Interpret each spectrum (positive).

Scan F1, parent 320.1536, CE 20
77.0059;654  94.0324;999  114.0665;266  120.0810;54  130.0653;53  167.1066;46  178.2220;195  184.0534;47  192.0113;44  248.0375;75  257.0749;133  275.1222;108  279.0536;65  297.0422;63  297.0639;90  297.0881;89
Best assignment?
Low-mass fragments fit 130.0653 C9H8N+, 120.0810 C8H10N+, 114.0665 C4H8N3O+. Formula candidates: C15H22N5OS+ 0.12.

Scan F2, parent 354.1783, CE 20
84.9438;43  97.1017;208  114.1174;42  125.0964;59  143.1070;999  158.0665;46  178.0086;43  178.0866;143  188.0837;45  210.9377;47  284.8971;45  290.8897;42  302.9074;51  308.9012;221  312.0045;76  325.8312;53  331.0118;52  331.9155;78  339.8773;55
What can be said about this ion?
Low-mass fragments fit 143.1070 C8H15O2+, 125.0964 C8H13O+, 97.1017 C7H13+.

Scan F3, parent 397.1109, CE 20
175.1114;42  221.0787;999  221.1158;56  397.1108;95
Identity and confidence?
C16H22NaO10+; most likely C16H22O10 as [M+Na]+. No structure assigned.
Fragment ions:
- 175.1114 = C12H15O+
- 221.0787 = C10H14NaO4+
- 221.1158 = C11H18NaO3+
- 397.1108 = precursor

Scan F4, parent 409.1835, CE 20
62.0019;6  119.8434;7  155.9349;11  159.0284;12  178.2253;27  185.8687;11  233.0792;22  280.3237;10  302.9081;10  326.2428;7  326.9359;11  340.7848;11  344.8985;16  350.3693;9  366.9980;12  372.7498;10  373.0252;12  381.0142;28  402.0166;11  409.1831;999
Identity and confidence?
Composition C16H34KO9+; not identified further. This ion alone may not settle the call.

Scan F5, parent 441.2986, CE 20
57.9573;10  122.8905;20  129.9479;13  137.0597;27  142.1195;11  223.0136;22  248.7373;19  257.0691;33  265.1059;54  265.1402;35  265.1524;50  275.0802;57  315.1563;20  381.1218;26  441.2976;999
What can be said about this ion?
Composition C26H42NaO4+; not identified further. This ion alone may not settle the call.

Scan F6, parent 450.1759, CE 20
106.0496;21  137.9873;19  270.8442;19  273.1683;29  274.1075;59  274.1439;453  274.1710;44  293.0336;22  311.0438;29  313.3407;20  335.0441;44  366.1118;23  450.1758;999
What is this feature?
Tentative composition C22H28NO9+.
Candidates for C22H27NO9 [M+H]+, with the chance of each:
- O=C(O)C1OC(Oc2ccc3c4c2OC2C(O)CCC5C(C3)NCCC452)C(O)C(O)C1O 0.37
- CN1CCC23C=CC(O)CC2Oc2c(OC4OC(C(=O)O)C(O)C(O)C4O)ccc(c23)C1 0.07
- O=C(O)C1OC(OC2CCC3C4Cc5ccc(O)c6c5C3(CCN4)C2O6)C(O)C(O)C1O 0.03
- not listed 0.53
Fragment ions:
- 106.0496 = C3H8NO3+
- 274.1075 = C15H16NO4+
- 274.1439 = C16H20NO3+
- 450.1758 = precursor

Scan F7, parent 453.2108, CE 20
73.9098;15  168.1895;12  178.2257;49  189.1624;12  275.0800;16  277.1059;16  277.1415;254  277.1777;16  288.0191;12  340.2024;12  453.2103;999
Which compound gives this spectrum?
Tentative composition C18H38KO10+. This ion alone may not settle the call.

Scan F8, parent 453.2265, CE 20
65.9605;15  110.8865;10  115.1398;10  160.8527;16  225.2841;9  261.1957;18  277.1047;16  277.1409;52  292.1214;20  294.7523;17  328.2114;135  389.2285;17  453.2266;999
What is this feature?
C19H37N2O8S+; most likely C19H36N2O8S as [M+H]+. No structure assigned. A better scan would help confirm this.
Candidates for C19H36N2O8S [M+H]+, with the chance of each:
- C[N+](C)(C)CC(CC(=O)[O-])OC(=O)CCCCCCCCC(=O)NCCS(=O)(=O)O (in silico) 0.17
- not listed 0.83
Fragment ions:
- 261.1957 = C16H25N2O+
- 292.1214 = C12H22NO5S+
- 328.2114 = C17H30NO5+
- 389.2285 = C18H33N2O7+ (CH4OS lost)
- 453.2266 = precursor

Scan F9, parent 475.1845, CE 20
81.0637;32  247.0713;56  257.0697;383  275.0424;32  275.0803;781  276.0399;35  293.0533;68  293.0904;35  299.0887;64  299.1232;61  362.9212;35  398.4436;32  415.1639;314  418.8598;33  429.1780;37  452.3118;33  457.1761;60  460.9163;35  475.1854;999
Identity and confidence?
Neutral losses: C2H4O2 to 415.1639. Formula candidates: C25H28N2NaO6+ 0.50. If right, neutral C25H28N2O6, [M+Na]+. If C25H28N2NaO6+: main product ions: 429.1780 C24H26N2NaO4+, 415.1639 C23H24N2NaO4+, 299.0887 C15H16NaO5+, 293.0904 C15H14N2NaO3+, 293.0533 C14H10N2NaO4+, 275.0803 C15H12N2NaO2+, 275.0424 C14H8N2NaO3+, 257.0697 C15H10N2NaO+, 247.0713 C12H11N2O4+.

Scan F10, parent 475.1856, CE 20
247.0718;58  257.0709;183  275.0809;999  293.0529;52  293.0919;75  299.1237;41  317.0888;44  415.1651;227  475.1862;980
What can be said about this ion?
Neutral losses: C2H4O2 to 415.1651.

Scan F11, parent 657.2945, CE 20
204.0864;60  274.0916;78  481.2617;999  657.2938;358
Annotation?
C26H50NaO17+; most likely C26H50O17 as [M+Na]+. No structure assigned. This ion alone may not settle the call.
Fragment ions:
- 481.2617 = C20H42NaO11+
- 657.2938 = precursor

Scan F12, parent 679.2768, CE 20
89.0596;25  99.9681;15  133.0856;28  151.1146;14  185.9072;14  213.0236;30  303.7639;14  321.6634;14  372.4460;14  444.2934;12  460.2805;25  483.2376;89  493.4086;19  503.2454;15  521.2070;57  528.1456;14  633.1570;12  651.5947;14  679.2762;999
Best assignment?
Neutral losses: C6H8O6 to 503.2454. Low-mass fragments fit 89.0596 C4H9O2+.

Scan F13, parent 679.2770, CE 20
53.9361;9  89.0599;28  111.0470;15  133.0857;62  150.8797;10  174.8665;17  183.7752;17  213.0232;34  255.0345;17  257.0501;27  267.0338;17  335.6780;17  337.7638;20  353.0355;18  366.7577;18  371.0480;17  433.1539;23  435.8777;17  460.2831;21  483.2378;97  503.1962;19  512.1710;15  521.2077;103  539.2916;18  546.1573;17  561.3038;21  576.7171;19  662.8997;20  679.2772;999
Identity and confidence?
Low-mass fragments fit 133.0857 C6H13O3+, 89.0599 C4H9O2+.

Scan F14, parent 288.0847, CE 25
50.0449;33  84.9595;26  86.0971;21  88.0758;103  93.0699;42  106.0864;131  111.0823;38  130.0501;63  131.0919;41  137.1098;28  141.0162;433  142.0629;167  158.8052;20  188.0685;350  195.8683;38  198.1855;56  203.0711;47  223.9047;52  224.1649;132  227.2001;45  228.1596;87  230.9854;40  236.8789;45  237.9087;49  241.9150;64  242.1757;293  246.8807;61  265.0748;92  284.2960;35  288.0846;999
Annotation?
Tentative composition C13H15NNaO5+. A better scan would help confirm this.
Fragment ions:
- 86.0971 = C5H12N+
- 88.0758 = C4H10NO+
- 93.0699 = C7H9+
- 130.0501 = C5H8NO3+
- 141.0162 = C4H6NaO4+
- 142.0629 = C8H9NNa+
- 188.0685 = C9H11NNaO2+
- 203.0711 = C12H11O3+ (CH4NNaO2 lost)
- 288.0846 = precursor

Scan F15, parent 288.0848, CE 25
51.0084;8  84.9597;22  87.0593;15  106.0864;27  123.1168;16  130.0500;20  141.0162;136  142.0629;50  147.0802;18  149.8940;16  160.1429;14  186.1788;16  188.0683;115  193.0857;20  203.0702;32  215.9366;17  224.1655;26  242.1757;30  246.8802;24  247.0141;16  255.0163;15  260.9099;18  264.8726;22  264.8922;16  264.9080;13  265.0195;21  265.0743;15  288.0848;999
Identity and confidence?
C13H15NNaO5+; most likely C13H15NO5 as [M+Na]+. No structure assigned.
Fragment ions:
- 51.0084 = H3O3+
- 130.0500 = C5H8NO3+
- 141.0162 = C4H6NaO4+
- 142.0629 = C8H9NNa+
- 147.0802 = C10H11O+
- 188.0683 = C9H11NNaO2+
- 193.0857 = C11H13O3+ (C2H2NNaO2 lost)
- 203.0702 = C12H11O3+ (CH4NNaO2 lost)
- 288.0848 = precursor

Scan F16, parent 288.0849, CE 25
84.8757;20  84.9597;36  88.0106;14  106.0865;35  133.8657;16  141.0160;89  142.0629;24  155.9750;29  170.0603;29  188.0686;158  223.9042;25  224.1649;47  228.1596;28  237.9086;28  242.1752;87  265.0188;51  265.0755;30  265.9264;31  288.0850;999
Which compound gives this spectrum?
Tentative composition C13H15NNaO5+. A better scan would help confirm this.

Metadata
Source given for the study: Homo sapiens
Data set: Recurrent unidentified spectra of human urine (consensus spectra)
